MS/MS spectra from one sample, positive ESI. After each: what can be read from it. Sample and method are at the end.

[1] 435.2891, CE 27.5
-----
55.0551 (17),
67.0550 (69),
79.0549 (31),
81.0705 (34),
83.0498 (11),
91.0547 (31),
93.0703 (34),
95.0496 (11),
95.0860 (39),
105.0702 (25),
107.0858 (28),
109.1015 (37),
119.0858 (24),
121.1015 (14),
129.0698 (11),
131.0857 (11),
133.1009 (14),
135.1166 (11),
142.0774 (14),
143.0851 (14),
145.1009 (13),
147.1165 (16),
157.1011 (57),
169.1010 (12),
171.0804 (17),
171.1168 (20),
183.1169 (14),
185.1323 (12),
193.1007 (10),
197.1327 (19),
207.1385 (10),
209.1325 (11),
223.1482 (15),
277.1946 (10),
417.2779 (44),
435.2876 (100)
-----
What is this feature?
Neutral losses: H2O to 417.2779. Fragments with one fitting formula: 157.1011 C12H13+, 109.1015 C8H13+, 95.0860 C7H11+, 93.0703 C7H9+, 91.0547 C7H7+. Commonly read as 91.0547 (benzyl or tropylium), though other structures fit. No formula scored well. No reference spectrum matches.

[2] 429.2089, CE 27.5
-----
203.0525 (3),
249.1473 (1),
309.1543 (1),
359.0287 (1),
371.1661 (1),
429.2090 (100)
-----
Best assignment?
Ion formula probably C19H34NaO9+.

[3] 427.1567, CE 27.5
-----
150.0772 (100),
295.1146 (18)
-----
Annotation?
Neutral losses: C5H8O4 to 295.1146. Tentatively CC(O)C(NC(=O)N(C)c1ncnc2c1ncn2C1OC(CO)C(O)C1O)C(=O)O (C16H22N6O8, [M+H]+). Likely class: Purine nucleosides.
Structure candidates for C16H22N6O8 [M+H]+, most likely first: CC(O)C(NC(=O)N(C)c1ncnc2c1ncn2C1OC(CO)C(O)C1O)C(=O)O (51%); not listed (49%)

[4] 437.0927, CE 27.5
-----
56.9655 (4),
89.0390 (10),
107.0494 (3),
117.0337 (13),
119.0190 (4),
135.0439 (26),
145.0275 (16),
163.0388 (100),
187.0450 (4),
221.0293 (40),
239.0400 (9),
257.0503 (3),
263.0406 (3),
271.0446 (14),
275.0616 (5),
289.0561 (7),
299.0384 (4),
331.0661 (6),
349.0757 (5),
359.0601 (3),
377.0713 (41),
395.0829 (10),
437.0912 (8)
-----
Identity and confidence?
Neutral losses: C2H4O2 to 377.0713. Fragments with one fitting formula: 89.0390 C7H5+. Ranked ion formulas (unconfirmed): C16H21O14+ (score 0.88, explains 86%). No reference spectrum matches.

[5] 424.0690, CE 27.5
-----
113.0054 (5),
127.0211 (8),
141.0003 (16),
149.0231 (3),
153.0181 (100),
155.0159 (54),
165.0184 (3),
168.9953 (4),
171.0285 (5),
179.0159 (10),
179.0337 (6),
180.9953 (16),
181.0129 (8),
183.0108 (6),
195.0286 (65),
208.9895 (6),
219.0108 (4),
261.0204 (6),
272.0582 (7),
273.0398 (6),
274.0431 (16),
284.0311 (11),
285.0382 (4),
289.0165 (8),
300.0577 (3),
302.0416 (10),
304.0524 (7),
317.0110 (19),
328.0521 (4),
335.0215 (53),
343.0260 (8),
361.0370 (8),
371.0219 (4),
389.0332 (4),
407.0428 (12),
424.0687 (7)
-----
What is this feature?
Neutral losses: NH3 to 407.0428. Ranked ion formulas (unconfirmed): C18H18NO9S+ (score 0.72, explains 92%). Under C18H18NO9S+: assigned ions: 195.0286 C9H7O5+, 155.0159 C7H7O2S+, 153.0181 C7H5O4+. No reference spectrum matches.

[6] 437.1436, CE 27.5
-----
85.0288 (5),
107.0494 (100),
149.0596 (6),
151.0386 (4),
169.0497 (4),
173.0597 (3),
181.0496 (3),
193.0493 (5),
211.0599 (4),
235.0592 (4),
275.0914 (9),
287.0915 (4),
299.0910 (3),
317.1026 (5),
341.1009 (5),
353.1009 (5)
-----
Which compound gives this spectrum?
[M+H]+ of C21H24O10; probably Nothofagin, O=C(CCc1ccc(O)cc1)c1c(O)cc(O)c(C2OC(CO)C(O)C(O)C2O)c1O or a near isomer. Likely class: Linear 1,3-diarylpropanoids.
Structure candidates for C21H24O10 [M+H]+, most likely first: Nothofagin, O=C(CCc1ccc(O)cc1)c1c(O)cc(O)c(C2OC(CO)C(O)C(O)C2O)c1O (45%); Phloridzin, O=C(CCc1ccc(O)cc1)c1c(O)cc(O)cc1OC1OC(CO)C(O)C(O)C1O (3%); not listed (52%)

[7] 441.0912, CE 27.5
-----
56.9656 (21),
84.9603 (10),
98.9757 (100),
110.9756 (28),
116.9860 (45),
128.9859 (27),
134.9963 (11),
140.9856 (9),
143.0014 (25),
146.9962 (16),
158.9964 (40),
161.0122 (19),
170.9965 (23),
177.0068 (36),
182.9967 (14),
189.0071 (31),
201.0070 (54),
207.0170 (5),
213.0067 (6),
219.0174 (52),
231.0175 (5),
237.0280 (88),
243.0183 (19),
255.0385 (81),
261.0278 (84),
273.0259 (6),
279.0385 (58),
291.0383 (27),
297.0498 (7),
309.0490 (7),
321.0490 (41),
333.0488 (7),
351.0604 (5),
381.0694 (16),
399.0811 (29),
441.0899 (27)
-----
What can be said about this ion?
Reads as metal adduct ion.

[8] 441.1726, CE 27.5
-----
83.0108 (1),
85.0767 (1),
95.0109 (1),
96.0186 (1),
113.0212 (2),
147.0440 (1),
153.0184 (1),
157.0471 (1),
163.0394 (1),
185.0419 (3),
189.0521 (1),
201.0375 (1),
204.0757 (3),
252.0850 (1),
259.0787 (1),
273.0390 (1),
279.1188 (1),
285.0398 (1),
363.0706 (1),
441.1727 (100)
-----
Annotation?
Tentatively COc1cc(CCCO)ccc1OC(CO)COC1OC(CO)C(O)C(O)C1O or a related isomer (C19H30O10, [M+Na]+).
Structure candidates for C19H30O10 [M+Na]+, most likely first: COc1cc(CCCO)ccc1OC(CO)COC1OC(CO)C(O)C(O)C1O (16%); CCC(O)c1ccc(OC(CO)COC2OC(CO)C(O)C(O)C2O)c(OC)c1 (4%); not listed (80%)

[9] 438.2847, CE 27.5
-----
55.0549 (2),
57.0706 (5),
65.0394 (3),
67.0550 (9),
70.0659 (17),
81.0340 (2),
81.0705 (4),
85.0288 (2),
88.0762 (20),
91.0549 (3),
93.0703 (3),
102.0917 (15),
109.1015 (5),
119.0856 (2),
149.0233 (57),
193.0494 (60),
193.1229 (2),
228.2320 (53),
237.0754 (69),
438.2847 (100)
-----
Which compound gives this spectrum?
Ion formula probably C24H40NO6+.

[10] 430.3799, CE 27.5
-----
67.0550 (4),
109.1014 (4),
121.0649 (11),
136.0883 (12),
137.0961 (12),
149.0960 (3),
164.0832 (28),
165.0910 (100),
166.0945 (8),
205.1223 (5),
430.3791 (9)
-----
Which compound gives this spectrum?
Fragments with one fitting formula: 137.0961 C9H13O+, 121.0649 C8H9O+. No formula scored well. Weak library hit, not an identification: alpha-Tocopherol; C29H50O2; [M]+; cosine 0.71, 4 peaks.

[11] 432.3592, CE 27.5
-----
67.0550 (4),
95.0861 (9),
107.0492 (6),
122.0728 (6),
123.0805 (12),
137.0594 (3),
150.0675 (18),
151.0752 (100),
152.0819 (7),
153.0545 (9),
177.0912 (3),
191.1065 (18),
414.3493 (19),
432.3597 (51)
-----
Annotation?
Neutral losses: H2O to 414.3493. Fragments with one fitting formula: 153.0545 C8H9O3+, 152.0819 C7H10N3O+, 123.0805 C8H11O+, 107.0492 C7H7O+, 95.0861 C7H11+. Ranked ion formulas (unconfirmed): C24H51NO3P+ (score 0.22, explains 92%); C26H46N3O2+ (score 0.10, explains 91%). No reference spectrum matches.

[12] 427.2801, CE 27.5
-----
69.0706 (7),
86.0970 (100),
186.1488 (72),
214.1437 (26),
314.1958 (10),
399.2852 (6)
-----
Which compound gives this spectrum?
Peaks explained: 214.1437 C11H20NO3+, 186.1488 C10H20NO2+, 86.0970 C5H12N+. C22H39N2O6+; most likely C22H38N2O6 as [M+H]+. No structure assigned. Likely class: Peptidomimetics.
Structure candidates for C22H38N2O6 [M+H]+, most likely first: Angolide, CCC(C)C1N=C(O)C(C(C)C)OC(=O)C(C(C)CC)N=C(O)C(C(C)C)OC1=O (43%); CC(C)C1OC(=O)C(C(C)C)N(C)C(=O)C(C(C)C)OC(=O)C(C(C)C)N(C)C1=O (16%); not listed (41%)

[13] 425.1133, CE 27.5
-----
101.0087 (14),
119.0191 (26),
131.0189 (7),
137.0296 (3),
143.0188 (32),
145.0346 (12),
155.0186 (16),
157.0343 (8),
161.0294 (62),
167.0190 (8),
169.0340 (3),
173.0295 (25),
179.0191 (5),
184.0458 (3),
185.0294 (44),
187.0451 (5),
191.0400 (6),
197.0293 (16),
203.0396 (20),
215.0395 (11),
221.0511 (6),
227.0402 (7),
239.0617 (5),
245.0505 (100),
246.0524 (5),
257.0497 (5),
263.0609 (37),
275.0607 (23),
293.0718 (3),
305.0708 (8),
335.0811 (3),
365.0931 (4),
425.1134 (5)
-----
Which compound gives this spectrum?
Neutral losses: C6H10O5 to 263.0609, C6H12O6 to 245.0505, C12H20O10 to 101.0087. No formula scored well. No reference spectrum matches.

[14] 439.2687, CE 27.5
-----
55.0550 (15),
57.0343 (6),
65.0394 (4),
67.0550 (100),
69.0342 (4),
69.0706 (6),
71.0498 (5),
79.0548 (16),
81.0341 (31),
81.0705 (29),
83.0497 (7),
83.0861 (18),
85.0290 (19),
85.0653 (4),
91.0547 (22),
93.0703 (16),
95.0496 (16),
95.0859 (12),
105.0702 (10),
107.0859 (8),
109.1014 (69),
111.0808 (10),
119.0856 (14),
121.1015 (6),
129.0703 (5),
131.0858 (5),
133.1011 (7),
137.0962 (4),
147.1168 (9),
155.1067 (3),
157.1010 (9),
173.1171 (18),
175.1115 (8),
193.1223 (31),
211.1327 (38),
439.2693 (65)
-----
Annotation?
C24H39O7+; most likely C24H38O7 as [M+H]+. No structure assigned.

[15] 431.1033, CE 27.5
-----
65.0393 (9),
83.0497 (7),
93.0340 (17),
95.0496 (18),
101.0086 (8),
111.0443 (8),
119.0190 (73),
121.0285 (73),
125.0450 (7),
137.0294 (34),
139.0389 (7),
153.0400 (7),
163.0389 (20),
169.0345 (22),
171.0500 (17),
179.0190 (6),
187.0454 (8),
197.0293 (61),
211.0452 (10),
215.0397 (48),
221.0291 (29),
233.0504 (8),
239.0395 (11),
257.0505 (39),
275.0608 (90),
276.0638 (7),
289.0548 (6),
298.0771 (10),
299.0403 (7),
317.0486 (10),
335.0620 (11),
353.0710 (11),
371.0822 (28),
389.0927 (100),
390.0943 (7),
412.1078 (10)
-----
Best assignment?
Neutral losses: C2H2O to 389.0927, C2H4O2 to 371.0822. Fragments with one fitting formula: 139.0389 C7H7O3+, 111.0443 C6H7O2+, 95.0496 C6H7O+, 93.0340 C6H5O+, 83.0497 C5H7O+. Ranked ion formulas (unconfirmed): C14H23O15+ (score 0.82, explains 84%). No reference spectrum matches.

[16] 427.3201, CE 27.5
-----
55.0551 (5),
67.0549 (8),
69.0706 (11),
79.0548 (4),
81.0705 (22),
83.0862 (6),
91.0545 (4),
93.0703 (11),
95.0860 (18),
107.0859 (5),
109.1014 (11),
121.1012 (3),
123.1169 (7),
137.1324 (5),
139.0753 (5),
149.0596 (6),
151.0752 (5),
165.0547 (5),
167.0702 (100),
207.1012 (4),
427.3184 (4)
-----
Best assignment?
Tentatively CC(C)=CCCC(C)=CCCC(C)=CCCC1(C)CCc2c(C)c(C)c(O)c(O)c2O1 or a related isomer (C28H42O3, [M+H]+). Likely class: Prenol lipids.

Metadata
Organism listed for the study: Kadsura longipedunculata
Instrument: Q Exactive
Project: Reference metabolome of Kadsura longipedunculata, several tissues, redundant spectra removed
